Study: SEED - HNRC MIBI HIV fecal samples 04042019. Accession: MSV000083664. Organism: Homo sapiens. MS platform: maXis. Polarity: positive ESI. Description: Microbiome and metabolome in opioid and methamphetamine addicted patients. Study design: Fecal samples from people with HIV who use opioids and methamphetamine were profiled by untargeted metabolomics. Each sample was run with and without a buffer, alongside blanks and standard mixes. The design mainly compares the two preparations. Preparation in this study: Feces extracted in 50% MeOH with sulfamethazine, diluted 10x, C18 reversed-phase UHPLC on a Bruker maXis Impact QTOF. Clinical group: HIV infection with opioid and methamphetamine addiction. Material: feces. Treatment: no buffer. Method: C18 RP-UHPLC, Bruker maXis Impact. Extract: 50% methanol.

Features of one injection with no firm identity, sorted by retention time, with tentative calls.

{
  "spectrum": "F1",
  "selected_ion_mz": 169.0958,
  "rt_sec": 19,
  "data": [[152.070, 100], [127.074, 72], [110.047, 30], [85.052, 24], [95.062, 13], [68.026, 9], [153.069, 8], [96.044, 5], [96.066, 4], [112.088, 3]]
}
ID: Tentatively 2-(4,6-diamino-1,3,5-triazin-2-yl)guanidine, NC(N)=Nc1nc(N)nc(N)n1 (C4H8N8, [M+H]+).
Candidates for C4H8N8 [M+H]+, with the chance of each: 67% 2-(4,6-diamino-1,3,5-triazin-2-yl)guanidine, NC(N)=Nc1nc(N)nc(N)n1 | 33% none of these

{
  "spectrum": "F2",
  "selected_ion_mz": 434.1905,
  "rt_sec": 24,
  "data": [[434.191, 100, "precursor"], [169.099, 39, "C8H13N2O2+"], [201.070, 31], [127.087, 22, "C6H11N2O+"], [272.142, 14], [392.179, 13, "C15H30N5O3S2+"], [323.155, 10, "C15H23N4O2S+"], [304.120, 10], [112.050, 9], [416.174, 9]]
}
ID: Tentative composition C17H32N5O4S2+.

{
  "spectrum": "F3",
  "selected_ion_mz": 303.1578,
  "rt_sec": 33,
  "data": [[303.158, 100, "precursor"], [191.105, 16, "C8H11N6+"], [267.138, 8, "C14H15N6+"], [255.138, 6, "C13H15N6+"], [174.077, 2], [250.113, 2], [192.108, 2], [86.097, 2, "C5H12N+"], [226.093, 2], [187.146, 2]]
}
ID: C14H19N6O2+; most likely C14H18N6O2 as [M+H]+. No structure assigned.
Candidates for C14H18N6O2 [M+H]+, with the chance of each: 31% Nc1nc(NC2CC2)c2ncn(C=C3CC3(CO)CO)c2n1 | 5% C=CCNc1nc(N)nc2c1ncn2C=C1CC1(CO)CO | 64% none of these

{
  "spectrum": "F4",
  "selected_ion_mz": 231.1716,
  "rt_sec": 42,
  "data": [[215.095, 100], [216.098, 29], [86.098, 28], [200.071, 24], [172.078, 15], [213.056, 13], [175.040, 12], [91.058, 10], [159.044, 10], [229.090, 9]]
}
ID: The ion is C11H23N2O3+. A better scan would help confirm this. Much of the strong signal is not assigned to this ion.

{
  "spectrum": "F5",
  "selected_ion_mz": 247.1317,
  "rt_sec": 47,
  "data": [[151.074, 100], [152.058, 66, "C5H6N5O+"], [134.047, 32, "C5H4N5+"], [135.030, 18, "C5H3N4O+"], [109.052, 5, "C4H5N4+"], [110.035, 5, "C4H4N3O+"], [79.055, 4, "C6H7+"], [153.056, 3], [153.044, 3], [247.128, 3]]
}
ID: Tentatively Nc1nc(N)c2ncn(C3C=CC(CO)C3)c2n1 (C11H14N6O, [M+H]+).
Candidates for C11H14N6O [M+H]+, with the chance of each: 61% Nc1nc(N)c2ncn(C3C=CC(CO)C3)c2n1 | 5% C=C1C(CO)C1Cn1cnc2c(N)nc(N)nc21 | 3% cyclopent-2-en-1-yl-(2,6-diaminopurin-9-yl)methanol, Nc1nc(N)c2ncn(C(O)C3C=CCC3)c2n1 | 31% none of these

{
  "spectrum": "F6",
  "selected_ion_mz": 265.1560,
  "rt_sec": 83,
  "data": [[120.082, 100, "C8H10N+"], [121.086, 15], [103.056, 14, "C8H7+"], [84.081, 9, "C5H10N+"], [104.057, 8], [91.055, 6, "C7H7+"], [132.105, 6], [110.074, 5]]
}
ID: Tentatively Phenylalanylvaline, CC(C)C(NC(=O)C(N)Cc1ccccc1)C(=O)O or a related isomer (C14H20N2O3, [M+H]+). Likely class: Carboxylic acids and derivatives.
Candidates for C14H20N2O3 [M+H]+, with the chance of each: 66% Phenylalanylvaline, CC(C)C(NC(=O)C(N)Cc1ccccc1)C(=O)O | 34% none of these

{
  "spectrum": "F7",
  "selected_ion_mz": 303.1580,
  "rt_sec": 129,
  "data": [[151.074, 100], [189.090, 87, "C8H9N6+"], [207.102, 18, "C8H11N6O+"], [190.093, 14], [247.130, 11], [143.120, 7, "C7H15N2O+"], [79.056, 6, "C6H7+"], [134.048, 6, "C5H4N5+"], [303.154, 4], [110.072, 3]]
}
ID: C14H19N6O2+; most likely C14H18N6O2 as [M+H]+. No structure assigned.

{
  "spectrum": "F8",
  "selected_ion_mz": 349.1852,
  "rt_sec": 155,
  "data": [[349.184, 100, "precursor"], [120.082, 11], [129.102, 7, "C6H13N2O+"], [110.070, 6], [144.083, 5], [207.113, 5], [139.091, 5], [180.077, 4]]
}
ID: Tentative composition C18H23F2N4O+.
Candidates for C18H22F2N4O [M+H]+, with the chance of each: 11% CN=C(NCCOc1ccc(F)cc1F)NCCc1ccncc1C | 89% none of these

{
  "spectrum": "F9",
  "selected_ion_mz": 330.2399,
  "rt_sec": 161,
  "data": [[86.098, 100, "C5H12N+"], [185.166, 72, "C10H21N2O+"], [72.082, 42, "C4H10N+"], [231.169, 22], [213.160, 12, "C11H21N2O2+"], [129.104, 9, "C6H13N2O+"], [87.102, 7], [84.081, 6, "C5H10N+"], [120.082, 5, "C8H10N+"], [136.081, 5]]
}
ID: C16H32N3O4+; most likely C16H31N3O4 as [M+H]+. No structure assigned.
Candidates for C16H31N3O4 [M+H]+, with the chance of each: 11% Leu-Val-Val, CC(C)CC(N)C(=O)NC(C(=O)NC(C(=O)O)C(C)C)C(C)C | 5% Ile-Val-Val, CCC(C)C(N)C(=O)NC(C(=O)NC(C(=O)O)C(C)C)C(C)C | 5% Val-Ile-Val, CCC(C)C(NC(=O)C(N)C(C)C)C(=O)NC(C(=O)O)C(C)C | 3% Val-Leu-Val, CC(C)CC(NC(=O)C(N)C(C)C)C(=O)NC(C(=O)O)C(C)C | 76% none of these

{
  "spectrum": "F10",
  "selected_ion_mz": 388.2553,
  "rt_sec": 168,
  "data": [[89.061, 100, "C4H9O2+"], [133.087, 73, "C6H13O3+"], [173.130, 39], [129.104, 25], [86.097, 24], [157.135, 18], [177.113, 17, "C8H17O4+"], [120.083, 13], [84.082, 12], [201.124, 10]]
}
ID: The ion is C16H38NO9+. Likely class: Organooxygen compounds. A better scan would help confirm this.

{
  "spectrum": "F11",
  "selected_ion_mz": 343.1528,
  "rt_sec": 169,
  "data": [[191.105, 100, "C8H11N6+"], [233.116, 67, "C10H13N6O+"], [174.079, 19, "C8H8N5+"], [343.152, 14, "precursor"], [192.108, 12], [215.105, 9, "C10H11N6+"], [234.119, 7], [150.065, 4]]
}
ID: C16H19N6O3+; most likely C16H18N6O3 as [M+H]+. No structure assigned.
Candidates for C16H18N6O3 [M+H]+, with the chance of each: 18% CC(=O)Nc1nc(NC2CC2)c2ncn(C3C=CC(C(=O)O)C3)c2n1 (in silico) | 82% none of these

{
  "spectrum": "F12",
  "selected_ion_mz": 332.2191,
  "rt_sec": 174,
  "data": [[173.130, 100, "C8H17N2O2+"], [86.098, 33, "C5H12N+"], [128.108, 25, "C7H14NO+"], [129.105, 15, "C6H13N2O+"], [149.062, 14, "C9H9O2+"], [87.057, 10, "C3H7N2O+"], [120.082, 10, "C8H10N+"], [132.104, 8, "C6H14NO2+"], [84.081, 8, "C5H10N+"], [112.089, 6, "C5H10N3+"]]
}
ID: C15H30N3O5+; most likely C15H29N3O5 as [M+H]+. No structure assigned. Likely class: Carboxylic acids and derivatives.
Candidates for C15H29N3O5 [M+H]+, with the chance of each: 16% Ser-Ile-Ile, CCC(C)C(NC(=O)C(NC(=O)C(N)CO)C(C)CC)C(=O)O | 10% Ser-Ile-Leu, CCC(C)C(NC(=O)C(N)CO)C(=O)NC(CC(C)C)C(=O)O | 4% Ser-Leu-Leu, CC(C)CC(NC(=O)C(CC(C)C)NC(=O)C(N)CO)C(=O)O | 4% Ser-Leu-Ile, CCC(C)C(NC(=O)C(CC(C)C)NC(=O)C(N)CO)C(=O)O | 66% none of these

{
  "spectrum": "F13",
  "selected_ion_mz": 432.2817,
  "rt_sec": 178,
  "data": [[89.061, 100, "C4H9O2+"], [133.087, 94, "C6H13O3+"], [129.103, 40], [177.114, 37, "C8H17O4+"], [136.075, 28], [84.080, 19], [110.072, 15], [86.097, 15, "C5H12N+"], [187.144, 14], [229.156, 14]]
}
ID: Tentative composition C18H42NO10+. A better scan would help confirm this.

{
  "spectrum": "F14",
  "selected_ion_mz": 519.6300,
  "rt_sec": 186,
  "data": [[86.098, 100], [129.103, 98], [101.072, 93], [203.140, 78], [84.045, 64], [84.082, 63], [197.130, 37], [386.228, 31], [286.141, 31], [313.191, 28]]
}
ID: Low-mass fragments fit 101.072 C4H9N2O+, 86.098 C5H12N+, 84.082 C5H10N+, 84.045 C4H6NO+.

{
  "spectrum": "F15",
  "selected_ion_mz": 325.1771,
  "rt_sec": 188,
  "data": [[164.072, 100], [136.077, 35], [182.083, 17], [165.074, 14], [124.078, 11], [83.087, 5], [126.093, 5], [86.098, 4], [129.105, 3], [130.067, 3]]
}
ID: Tentative composition C19H26NaO3+. This ion alone may not settle the call. Much of the strong signal is not assigned to this ion.
